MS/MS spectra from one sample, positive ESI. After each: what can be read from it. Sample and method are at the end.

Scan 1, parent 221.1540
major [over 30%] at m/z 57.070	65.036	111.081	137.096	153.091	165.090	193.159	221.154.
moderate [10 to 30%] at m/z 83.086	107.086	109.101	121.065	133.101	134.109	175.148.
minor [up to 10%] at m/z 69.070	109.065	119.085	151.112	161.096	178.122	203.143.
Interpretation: C14H21O2+; most likely C14H20O2 as [M+H]+. No structure assigned. RT 10.2 min.
Ranked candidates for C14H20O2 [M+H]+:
  2,6-Di-tert-butyl-1,4-benzoquinone, CC(C)(C)C1=CC(=O)C=C(C(C)(C)C)C1=O, p=14%
  3,5-Di-tert-butyl-o-benzoquinone, CC(C)(C)C1=CC(=O)C(=O)C(C(C)(C)C)=C1, p=7%
  CC(C)(C)C1=CC(=O)C(C(C)(C)C)=CC1=O, p=5%
  other, p=74%
Peaks:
  57.070 C4H9+
  69.070 C5H9+
  83.086 C6H11+
  107.086 C8H11+
  109.065 C7H9O+
  109.101 C8H13+
  111.081 C7H11O+
  119.085 C9H11+
  121.065 C8H9O+
  133.101 C10H13+ (C4H8O2 lost)
  134.109 C10H14+•
  137.096 C9H13O+ (C5H8O lost)
  151.112 C10H15O+ (C4H6O lost)
  153.091 C9H13O2+ (C5H8 lost)
  161.096 C11H13O+ (C3H8O lost)
  165.090 C10H13O2+ (C4H8 lost)
  175.148 C13H19+ (CH2O2 lost)
  193.159 C13H21O+ (CO lost)
  203.143 C14H19O+ (H2O lost)
  221.154 C14H21O2+ (precursor)

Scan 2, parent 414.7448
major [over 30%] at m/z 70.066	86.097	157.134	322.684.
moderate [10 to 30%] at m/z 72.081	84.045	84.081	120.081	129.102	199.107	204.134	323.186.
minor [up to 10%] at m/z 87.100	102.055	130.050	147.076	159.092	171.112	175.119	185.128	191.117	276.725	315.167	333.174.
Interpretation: Small ions: 159.092 C10H11N2+, 157.134 C8H17N2O+, 147.076 C5H11N2O3+, 130.050 C5H8NO3+, 120.081 C8H10N+, 102.055 C4H8NO2+, 86.097 C5H12N+, 84.081 C5H10N+, 84.045 C4H6NO+, 72.081 C4H10N+, 70.066 C4H8N+. Commonly read as 120.081 (phenylalanine immonium), 86.097 (leucine or isoleucine immonium), 84.081 (lysine or pipecolate immonium), though other structures fit. RT 9.8 min.

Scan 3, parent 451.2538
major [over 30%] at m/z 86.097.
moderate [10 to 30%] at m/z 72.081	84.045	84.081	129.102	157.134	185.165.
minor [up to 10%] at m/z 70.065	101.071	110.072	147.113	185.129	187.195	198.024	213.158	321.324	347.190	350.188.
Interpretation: Small ions: 157.134 C8H17N2O+, 147.113 C6H15N2O2+, 101.071 C4H9N2O+, 86.097 C5H12N+, 84.081 C5H10N+, 84.045 C4H6NO+, 72.081 C4H10N+, 70.065 C4H8N+. Commonly read as 86.097 (leucine or isoleucine immonium), though other structures fit. RT 8.1 min.

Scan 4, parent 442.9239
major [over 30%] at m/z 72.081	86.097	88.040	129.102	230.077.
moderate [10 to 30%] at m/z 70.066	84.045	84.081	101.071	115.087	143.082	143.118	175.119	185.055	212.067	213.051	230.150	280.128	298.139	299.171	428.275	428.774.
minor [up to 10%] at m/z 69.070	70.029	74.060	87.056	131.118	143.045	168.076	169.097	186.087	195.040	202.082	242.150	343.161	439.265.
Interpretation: Small ions: 143.118 C7H15N2O+, 143.082 C6H11N2O2+, 143.045 C5H7N2O3+, 131.118 C6H15N2O+, 129.102 C6H13N2O+, 115.087 C5H11N2O+, 101.071 C4H9N2O+, 88.040 C3H6NO2+, 87.056 C3H7N2O+, 86.097 C5H12N+, 84.081 C5H10N+, 84.045 C4H6NO+, 74.060 C3H8NO+, 72.081 C4H10N+, 70.066 C4H8N+, 70.029 C3H4NO+, 69.070 C5H9+. Commonly read as 86.097 (leucine or isoleucine immonium), 84.081 (lysine or pipecolate immonium), 70.066 (proline immonium), though other structures fit. RT 10.0 min.

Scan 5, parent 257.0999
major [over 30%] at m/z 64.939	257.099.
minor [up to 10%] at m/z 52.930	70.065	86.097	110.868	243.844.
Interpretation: Small ions: 86.097 C5H12N+, 70.065 C4H8N+. RT 10.5 min.

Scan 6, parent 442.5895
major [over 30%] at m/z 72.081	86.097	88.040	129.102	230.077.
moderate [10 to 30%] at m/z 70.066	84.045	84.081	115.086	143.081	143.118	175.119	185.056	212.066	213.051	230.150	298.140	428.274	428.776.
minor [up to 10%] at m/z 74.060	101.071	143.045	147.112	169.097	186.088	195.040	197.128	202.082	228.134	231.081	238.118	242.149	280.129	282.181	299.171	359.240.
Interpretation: Small ions: 143.118 C7H15N2O+, 143.081 C6H11N2O2+, 143.045 C5H7N2O3+, 129.102 C6H13N2O+, 115.086 C5H11N2O+, 101.071 C4H9N2O+, 88.040 C3H6NO2+, 86.097 C5H12N+, 84.081 C5H10N+, 84.045 C4H6NO+, 74.060 C3H8NO+, 72.081 C4H10N+, 70.066 C4H8N+. Commonly read as 86.097 (leucine or isoleucine immonium), 84.081 (lysine or pipecolate immonium), 84.045 (glutamate or glutamine fragment), though other structures fit. RT 10.0 min.

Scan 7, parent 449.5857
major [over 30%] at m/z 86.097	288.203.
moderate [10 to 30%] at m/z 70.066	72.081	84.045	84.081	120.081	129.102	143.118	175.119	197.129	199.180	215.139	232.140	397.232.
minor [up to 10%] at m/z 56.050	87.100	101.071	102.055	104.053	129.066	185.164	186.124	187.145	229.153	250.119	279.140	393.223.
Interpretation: Small ions: 129.066 C5H9N2O2+, 120.081 C8H10N+, 101.071 C4H9N2O+, 86.097 C5H12N+, 84.081 C5H10N+, 84.045 C4H6NO+, 72.081 C4H10N+, 70.066 C4H8N+, 56.050 C3H6N+. Commonly read as 120.081 (phenylalanine immonium), 86.097 (leucine or isoleucine immonium), 70.066 (proline immonium), though other structures fit. RT 10.7 min.

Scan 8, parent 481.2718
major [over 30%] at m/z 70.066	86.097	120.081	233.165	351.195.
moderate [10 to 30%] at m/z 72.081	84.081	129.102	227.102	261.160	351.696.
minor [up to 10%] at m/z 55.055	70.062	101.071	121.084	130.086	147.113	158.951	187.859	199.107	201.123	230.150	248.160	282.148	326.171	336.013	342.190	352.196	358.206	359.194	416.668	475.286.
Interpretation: Small ions: 147.113 C6H15N2O2+, 129.102 C6H13N2O+, 120.081 C8H10N+, 86.097 C5H12N+, 84.081 C5H10N+, 72.081 C4H10N+, 70.066 C4H8N+. Commonly read as 120.081 (phenylalanine immonium), 86.097 (leucine or isoleucine immonium), 70.066 (proline immonium), though other structures fit. RT 10.2 min.

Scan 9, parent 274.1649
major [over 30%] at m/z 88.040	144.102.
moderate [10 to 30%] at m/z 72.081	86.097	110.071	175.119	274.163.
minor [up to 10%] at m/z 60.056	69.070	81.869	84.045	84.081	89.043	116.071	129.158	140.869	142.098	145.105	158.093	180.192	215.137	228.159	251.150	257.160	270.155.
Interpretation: Tentative composition C13H24NO5+. RT 8.6 min.
Peaks:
  69.070 C5H9+
  72.081 C4H10N+
  86.097 C5H12N+
  88.040 C3H6NO2+
  144.102 C7H14NO2+
  228.159 C12H22NO3+ (CH2O2 lost)
  274.163 C13H24NO5+ (precursor)

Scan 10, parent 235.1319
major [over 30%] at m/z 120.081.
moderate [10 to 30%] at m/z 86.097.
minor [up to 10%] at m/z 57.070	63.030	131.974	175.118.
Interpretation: Small ions: 86.097 C5H12N+. RT 7.4 min.

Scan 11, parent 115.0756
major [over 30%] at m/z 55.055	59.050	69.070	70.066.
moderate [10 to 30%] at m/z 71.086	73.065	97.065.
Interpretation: Neutral losses: H2O to 97.065, C2H2O to 73.065, CH2O2 to 69.070, C2H4O2 to 55.055. Small ions: 97.065 C6H9O+, 73.065 C4H9O+, 71.086 C5H11+, 70.066 C4H8N+, 69.070 C5H9+, 59.050 C3H7O+, 55.055 C4H7+. Commonly read as 70.066 (proline immonium), though other structures fit. RT 8.0 min.

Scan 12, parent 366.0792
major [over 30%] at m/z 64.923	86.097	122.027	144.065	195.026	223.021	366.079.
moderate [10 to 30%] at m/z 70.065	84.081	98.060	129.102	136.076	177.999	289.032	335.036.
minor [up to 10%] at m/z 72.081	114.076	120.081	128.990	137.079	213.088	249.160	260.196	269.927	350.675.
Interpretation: Small ions: 144.065 C6H10NO3+, 136.076 C8H10NO+, 129.102 C6H13N2O+, 120.081 C8H10N+, 98.060 C5H8NO+, 86.097 C5H12N+, 84.081 C5H10N+, 72.081 C4H10N+, 70.065 C4H8N+. Commonly read as 136.076 (tyrosine immonium), 86.097 (leucine or isoleucine immonium), 84.081 (lysine or pipecolate immonium), though other structures fit. RT 7.5 min.

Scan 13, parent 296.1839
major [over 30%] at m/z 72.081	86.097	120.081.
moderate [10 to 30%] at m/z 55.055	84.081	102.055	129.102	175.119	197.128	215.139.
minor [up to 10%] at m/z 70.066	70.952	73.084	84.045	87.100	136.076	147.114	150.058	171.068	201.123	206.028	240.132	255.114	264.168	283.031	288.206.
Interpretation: Small ions: 147.114 C6H15N2O2+, 129.102 C6H13N2O+, 120.081 C8H10N+, 102.055 C4H8NO2+, 86.097 C5H12N+, 84.081 C5H10N+, 84.045 C4H6NO+, 72.081 C4H10N+, 70.066 C4H8N+, 55.055 C4H7+. Commonly read as 120.081 (phenylalanine immonium), 86.097 (leucine or isoleucine immonium), 84.081 (lysine or pipecolate immonium), though other structures fit. RT 8.8 min.

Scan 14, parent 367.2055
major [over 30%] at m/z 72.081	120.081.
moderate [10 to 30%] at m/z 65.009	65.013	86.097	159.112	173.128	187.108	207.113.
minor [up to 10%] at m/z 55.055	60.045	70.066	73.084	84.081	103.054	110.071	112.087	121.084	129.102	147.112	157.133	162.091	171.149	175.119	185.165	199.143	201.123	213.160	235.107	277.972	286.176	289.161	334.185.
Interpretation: Small ions: 129.102 C6H13N2O+, 120.081 C8H10N+, 110.071 C5H8N3+, 86.097 C5H12N+, 84.081 C5H10N+, 72.081 C4H10N+, 70.066 C4H8N+. Commonly read as 120.081 (phenylalanine immonium), 86.097 (leucine or isoleucine immonium), though other structures fit. RT 9.8 min.

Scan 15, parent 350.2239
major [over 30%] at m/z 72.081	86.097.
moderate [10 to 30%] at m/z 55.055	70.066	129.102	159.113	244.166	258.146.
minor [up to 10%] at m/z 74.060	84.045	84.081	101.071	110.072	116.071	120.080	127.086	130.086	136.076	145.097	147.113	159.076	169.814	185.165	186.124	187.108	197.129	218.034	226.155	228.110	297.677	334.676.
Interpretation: Small ions: 159.113 C7H15N2O2+, 147.113 C6H15N2O2+, 136.076 C8H10NO+, 129.102 C6H13N2O+, 116.071 C5H10NO2+, 110.072 C5H8N3+, 86.097 C5H12N+, 84.081 C5H10N+, 84.045 C4H6NO+, 74.060 C3H8NO+, 72.081 C4H10N+, 70.066 C4H8N+, 55.055 C4H7+. Commonly read as 86.097 (leucine or isoleucine immonium), 70.066 (proline immonium), though other structures fit. RT 8.6 min.

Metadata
Species: Pavona decussata
MS platform: ThermoTM Q-ExactiveTM mass spectrometer
Preparation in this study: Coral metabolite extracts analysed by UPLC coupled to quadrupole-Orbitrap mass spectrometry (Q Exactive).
Material: coral
Title: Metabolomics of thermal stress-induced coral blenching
